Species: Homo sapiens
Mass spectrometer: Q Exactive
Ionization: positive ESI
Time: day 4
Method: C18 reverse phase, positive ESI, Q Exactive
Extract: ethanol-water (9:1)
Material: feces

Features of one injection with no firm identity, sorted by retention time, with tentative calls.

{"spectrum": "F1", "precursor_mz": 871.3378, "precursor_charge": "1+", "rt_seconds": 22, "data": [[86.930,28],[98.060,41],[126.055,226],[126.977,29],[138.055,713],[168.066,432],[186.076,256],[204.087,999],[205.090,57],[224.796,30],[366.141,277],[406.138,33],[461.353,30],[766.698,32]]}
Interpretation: Tentative composition C32H59N2O25+.
Ranked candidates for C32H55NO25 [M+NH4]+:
- Lacto-N-fucopentaose-2, CC(=O)NC1C(OC2C(O)C(CO)OC(OC(C(O)CO)C(O)C(O)C=O)C2O)OC(CO)C(OC2OC(C)C(O)C(O)C2O)C1OC1OC(CO)C(O)C(O)C1O: 6%
- CC(=O)NC1C(OC2C(O)C(CO)OC(OC(C(O)CO)C(O)C(O)C=O)C2O)OC(CO)C(OC2OC(CO)C(O)C(O)C2OC2OC(C)C(O)C(O)C2O)C1O: 5%
- CC(=O)NC1C(OC2C(CO)OC(OC3C(CO)OC(O)C(O)C3O)C(O)C2O)OC(CO)C(OC2OC(CO)C(O)C(O)C2O)C1OC1OC(C)C(O)C(O)C1O: 4%
- CC(=O)NC1C(OC2C(O)C(CO)OC(OC3C(CO)OC(O)C(O)C3O)C2O)OC(CO)C(OC2OC(CO)C(O)C(O)C2OC2OC(C)C(O)C(O)C2O)C1O: 4%
- none of these: 81%
Peaks:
- 98.060 = C5H8NO+
- 126.055 = C6H8NO2+
- 138.055 = C7H8NO2+
- 168.066 = C8H10NO3+
- 186.076 = C8H12NO4+
- 204.087 = C8H14NO5+
- 366.141 = C14H24NO10+

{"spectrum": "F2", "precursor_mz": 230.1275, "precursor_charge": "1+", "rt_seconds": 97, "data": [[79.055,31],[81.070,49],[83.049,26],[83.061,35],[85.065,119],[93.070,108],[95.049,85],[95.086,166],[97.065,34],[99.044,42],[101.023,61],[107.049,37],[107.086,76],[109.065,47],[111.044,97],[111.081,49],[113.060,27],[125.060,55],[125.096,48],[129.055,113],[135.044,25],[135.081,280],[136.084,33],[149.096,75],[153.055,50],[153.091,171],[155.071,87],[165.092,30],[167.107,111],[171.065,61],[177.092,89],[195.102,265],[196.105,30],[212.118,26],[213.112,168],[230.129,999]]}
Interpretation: Small ions: 107.086 C8H11+, 95.086 C7H11+, 93.070 C7H9+, 83.061 C4H7N2+, 81.070 C6H9+, 79.055 C6H7+. No formula scored well. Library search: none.

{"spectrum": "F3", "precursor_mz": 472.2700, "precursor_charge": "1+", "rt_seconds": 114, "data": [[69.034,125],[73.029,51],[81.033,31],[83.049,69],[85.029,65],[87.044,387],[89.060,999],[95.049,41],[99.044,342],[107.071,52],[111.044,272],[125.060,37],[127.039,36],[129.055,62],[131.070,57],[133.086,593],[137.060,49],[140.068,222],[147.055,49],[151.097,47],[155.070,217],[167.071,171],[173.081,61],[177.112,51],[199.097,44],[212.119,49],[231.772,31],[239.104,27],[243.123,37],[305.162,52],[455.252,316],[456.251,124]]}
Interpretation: Small ions: 107.071 C4H11O3+, 89.060 C4H9O2+, 87.044 C4H7O2+, 85.029 C4H5O2+, 73.029 C3H5O2+, 69.034 C4H5O+. Often a marker: 89.060 (polyethylene glycol unit); isomers are possible. Tentative formulas, best first: C27H38NO6+ 0.40. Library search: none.
